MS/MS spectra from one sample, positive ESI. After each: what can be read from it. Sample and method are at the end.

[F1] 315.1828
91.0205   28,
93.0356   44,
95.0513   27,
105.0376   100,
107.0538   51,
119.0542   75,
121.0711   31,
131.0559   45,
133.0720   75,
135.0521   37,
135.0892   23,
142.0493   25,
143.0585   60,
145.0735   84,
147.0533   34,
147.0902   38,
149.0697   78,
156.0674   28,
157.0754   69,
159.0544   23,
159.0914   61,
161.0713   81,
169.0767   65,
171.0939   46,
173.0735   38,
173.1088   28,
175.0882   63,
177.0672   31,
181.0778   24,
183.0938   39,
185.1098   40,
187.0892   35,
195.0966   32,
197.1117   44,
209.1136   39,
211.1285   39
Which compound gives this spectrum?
No confident match or formula. Retention time: 2.8 min.

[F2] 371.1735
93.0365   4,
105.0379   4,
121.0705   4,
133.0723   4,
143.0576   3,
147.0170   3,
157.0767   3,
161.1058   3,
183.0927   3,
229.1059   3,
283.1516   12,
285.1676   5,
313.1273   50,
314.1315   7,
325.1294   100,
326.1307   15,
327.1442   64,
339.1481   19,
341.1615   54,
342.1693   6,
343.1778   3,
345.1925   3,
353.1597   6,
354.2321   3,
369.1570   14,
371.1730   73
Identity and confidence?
Losses from the precursor: CH2O to 341.1615. Ranked ion formulas (unconfirmed): C19H23N4O4+ (62% of fragment height). Retention time: 2.7 min.

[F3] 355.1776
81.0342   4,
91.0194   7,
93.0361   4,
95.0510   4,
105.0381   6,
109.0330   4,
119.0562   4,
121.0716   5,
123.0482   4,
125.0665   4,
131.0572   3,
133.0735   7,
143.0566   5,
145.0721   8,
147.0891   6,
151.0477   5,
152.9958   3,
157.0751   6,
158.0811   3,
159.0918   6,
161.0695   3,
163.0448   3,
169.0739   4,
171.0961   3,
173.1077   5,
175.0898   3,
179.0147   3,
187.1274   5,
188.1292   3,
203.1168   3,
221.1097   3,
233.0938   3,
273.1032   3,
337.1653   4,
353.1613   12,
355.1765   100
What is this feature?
Losses from the precursor: H2O to 337.1653. By mass alone: 158.0811 C7H12NO3+. Ranked ion formulas (unconfirmed): C19H23N4O3+ (53% of fragment height). Retention time: 2.9 min.

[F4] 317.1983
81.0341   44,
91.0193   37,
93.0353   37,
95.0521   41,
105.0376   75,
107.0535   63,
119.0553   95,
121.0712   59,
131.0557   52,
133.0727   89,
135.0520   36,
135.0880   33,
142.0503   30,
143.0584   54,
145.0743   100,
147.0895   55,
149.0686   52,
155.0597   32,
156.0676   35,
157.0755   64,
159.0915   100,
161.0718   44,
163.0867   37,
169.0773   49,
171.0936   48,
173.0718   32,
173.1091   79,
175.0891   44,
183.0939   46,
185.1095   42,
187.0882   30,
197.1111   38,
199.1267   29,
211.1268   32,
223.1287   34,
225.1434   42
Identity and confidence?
By mass alone: 157.0755 C10H9N2+, 81.0341 C5H5O+. Retention time: 2.7 min.

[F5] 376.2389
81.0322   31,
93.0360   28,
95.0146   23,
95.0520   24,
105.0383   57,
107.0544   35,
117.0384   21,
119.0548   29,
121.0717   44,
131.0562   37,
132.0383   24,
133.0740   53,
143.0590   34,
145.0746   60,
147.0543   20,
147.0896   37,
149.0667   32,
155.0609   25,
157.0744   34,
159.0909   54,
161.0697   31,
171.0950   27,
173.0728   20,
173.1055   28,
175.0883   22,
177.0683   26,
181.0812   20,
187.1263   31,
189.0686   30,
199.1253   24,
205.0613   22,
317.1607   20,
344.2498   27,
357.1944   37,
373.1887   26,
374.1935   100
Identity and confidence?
By mass alone: 155.0609 C10H7N2+. Retention time: 2.8 min.

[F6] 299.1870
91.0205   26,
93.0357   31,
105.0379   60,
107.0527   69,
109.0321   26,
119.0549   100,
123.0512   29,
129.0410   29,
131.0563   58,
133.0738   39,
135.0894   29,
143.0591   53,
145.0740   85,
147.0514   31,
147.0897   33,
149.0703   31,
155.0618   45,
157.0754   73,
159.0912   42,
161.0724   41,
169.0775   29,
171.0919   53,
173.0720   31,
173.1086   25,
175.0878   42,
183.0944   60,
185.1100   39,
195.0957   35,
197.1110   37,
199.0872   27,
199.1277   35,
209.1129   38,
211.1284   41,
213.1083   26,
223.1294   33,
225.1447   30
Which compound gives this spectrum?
By mass alone: 171.0919 C11H11N2+, 157.0754 C10H9N2+. Retention time: 2.8 min.

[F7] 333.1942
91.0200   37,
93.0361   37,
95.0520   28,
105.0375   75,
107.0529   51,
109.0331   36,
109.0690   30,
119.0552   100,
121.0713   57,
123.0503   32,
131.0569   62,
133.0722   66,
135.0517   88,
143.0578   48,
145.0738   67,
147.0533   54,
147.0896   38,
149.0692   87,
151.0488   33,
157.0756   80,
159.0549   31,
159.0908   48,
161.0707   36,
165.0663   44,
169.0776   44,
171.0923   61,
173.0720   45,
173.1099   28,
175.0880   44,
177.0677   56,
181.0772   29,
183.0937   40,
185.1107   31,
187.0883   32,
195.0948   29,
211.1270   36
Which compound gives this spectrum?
By mass alone: 171.0923 C11H11N2+, 157.0756 C10H9N2+. Retention time: 2.8 min.

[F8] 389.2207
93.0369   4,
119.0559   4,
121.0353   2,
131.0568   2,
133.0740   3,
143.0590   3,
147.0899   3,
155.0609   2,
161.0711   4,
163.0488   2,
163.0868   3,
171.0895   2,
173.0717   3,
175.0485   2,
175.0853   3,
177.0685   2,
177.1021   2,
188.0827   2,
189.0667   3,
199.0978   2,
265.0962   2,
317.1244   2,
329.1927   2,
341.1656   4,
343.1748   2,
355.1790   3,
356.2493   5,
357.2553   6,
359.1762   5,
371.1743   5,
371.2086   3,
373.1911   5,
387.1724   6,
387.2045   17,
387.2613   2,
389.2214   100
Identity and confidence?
Losses from the precursor: H2O to 371.2086. By mass alone: 155.0609 C10H7N2+. Retention time: 3.0 min.

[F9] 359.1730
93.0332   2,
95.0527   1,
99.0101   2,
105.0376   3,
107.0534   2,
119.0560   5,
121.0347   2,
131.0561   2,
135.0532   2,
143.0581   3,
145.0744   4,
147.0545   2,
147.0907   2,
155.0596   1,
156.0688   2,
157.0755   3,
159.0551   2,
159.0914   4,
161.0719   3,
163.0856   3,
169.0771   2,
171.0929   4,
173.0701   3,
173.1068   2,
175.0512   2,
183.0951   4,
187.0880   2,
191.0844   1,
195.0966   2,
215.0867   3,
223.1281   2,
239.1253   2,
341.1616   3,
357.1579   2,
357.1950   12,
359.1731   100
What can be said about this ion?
Losses from the precursor: H2O to 341.1616. By mass alone: 157.0755 C10H9N2+, 93.0332 C6H5O+. Retention time: 2.9 min.

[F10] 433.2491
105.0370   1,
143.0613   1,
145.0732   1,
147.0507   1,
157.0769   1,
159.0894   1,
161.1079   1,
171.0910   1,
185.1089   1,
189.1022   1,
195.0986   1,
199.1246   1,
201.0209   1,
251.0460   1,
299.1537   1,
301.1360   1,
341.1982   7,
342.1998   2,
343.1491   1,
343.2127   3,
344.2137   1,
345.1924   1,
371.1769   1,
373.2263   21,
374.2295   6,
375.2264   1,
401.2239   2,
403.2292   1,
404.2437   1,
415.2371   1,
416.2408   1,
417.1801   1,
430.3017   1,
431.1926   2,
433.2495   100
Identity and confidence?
Tentative composition C27H33N2O3+. Confidence 0.65. Retention time: 3.0 min.
Fragment ions: 433.2495: C27H33N2O3+ (precursor) | 415.2371: C27H31N2O2+ loss of H2O | 373.2263: C25H29N2O+ loss of C2H4O2 | 341.1982: C21H27NO3+• | 171.0910: C11H11N2+ | 157.0769: C10H9N2+

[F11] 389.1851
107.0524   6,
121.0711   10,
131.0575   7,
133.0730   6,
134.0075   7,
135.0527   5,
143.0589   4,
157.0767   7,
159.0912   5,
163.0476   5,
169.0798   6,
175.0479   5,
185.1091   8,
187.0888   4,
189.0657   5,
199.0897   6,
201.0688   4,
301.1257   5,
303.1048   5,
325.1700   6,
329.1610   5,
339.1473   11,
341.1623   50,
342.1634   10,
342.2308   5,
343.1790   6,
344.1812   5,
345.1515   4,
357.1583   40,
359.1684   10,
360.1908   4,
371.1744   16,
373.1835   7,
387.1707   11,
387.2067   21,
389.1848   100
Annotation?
Losses from the precursor: H2O to 371.1744, CH4O to 357.1583, CH2O2 to 343.1790. Retention time: 2.8 min.

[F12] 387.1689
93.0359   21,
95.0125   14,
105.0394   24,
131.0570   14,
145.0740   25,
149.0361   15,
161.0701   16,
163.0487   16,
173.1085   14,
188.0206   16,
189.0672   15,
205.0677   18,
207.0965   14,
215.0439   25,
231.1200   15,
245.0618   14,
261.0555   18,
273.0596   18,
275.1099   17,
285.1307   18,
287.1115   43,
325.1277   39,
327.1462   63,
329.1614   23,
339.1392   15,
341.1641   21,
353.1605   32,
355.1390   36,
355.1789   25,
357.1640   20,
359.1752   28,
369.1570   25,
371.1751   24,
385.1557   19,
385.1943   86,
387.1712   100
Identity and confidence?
Losses from the precursor: H2O to 369.1570, C2H4O2 to 327.1462. By mass alone: 95.0125 C5H3O2+. Retention time: 2.7 min.

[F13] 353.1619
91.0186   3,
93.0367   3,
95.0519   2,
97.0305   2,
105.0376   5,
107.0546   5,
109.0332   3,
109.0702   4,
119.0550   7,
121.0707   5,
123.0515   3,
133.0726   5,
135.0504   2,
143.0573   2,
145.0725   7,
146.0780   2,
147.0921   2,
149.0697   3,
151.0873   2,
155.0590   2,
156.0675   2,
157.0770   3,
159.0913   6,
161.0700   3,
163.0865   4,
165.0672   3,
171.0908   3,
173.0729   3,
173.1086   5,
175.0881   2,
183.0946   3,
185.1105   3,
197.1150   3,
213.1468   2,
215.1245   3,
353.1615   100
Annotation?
No confident match or formula. Retention time: 3.1 min.

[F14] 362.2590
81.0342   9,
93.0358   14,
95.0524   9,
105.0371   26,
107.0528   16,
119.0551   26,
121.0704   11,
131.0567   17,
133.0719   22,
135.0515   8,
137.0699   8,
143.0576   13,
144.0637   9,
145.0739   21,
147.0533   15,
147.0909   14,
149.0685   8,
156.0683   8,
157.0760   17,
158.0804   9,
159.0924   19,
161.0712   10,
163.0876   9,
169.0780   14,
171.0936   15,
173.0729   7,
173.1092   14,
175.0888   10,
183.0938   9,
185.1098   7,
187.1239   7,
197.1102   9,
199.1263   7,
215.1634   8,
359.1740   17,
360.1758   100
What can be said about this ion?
By mass alone: 157.0760 C10H9N2+. Retention time: 2.9 min.

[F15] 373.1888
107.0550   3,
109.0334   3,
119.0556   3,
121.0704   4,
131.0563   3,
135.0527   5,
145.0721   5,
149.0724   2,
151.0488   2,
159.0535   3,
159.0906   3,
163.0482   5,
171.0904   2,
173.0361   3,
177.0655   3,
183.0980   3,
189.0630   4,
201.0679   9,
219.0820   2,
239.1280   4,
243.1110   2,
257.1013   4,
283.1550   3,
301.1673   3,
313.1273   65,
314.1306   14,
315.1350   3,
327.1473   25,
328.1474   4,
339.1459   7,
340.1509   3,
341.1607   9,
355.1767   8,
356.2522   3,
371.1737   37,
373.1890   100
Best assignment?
Losses from the precursor: H2O to 355.1767, CH4O to 341.1607, C2H6O to 327.1473. Retention time: 2.8 min.

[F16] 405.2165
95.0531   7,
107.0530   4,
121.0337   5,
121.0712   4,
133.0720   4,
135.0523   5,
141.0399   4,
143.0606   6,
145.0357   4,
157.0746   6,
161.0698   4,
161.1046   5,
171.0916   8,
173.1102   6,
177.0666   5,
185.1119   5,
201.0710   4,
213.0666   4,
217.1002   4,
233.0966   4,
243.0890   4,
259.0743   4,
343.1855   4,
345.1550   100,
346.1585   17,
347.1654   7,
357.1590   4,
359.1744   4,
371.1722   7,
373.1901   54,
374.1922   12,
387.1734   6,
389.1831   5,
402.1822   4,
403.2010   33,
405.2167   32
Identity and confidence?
Losses from the precursor: CH4O to 373.1901. By mass alone: 171.0916 C11H11N2+, 143.0606 C9H7N2+. Retention time: 2.8 min.

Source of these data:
Organism or sample type: Sarcophyton glaucum
Mass spectrometer: maXis
Study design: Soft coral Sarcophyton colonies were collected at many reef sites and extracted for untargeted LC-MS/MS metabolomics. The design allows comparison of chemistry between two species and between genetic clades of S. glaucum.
Material: soft coral tissue, dried
Genotype: clade D
Latitude and longitude as deposited: 7.08 N, 134.26 E
Method: C18 reverse phase, ESI positive, maXis
Extract: dichloromethane-methanol (1:1)
Data set: Sarcophyton coral samples from Palau
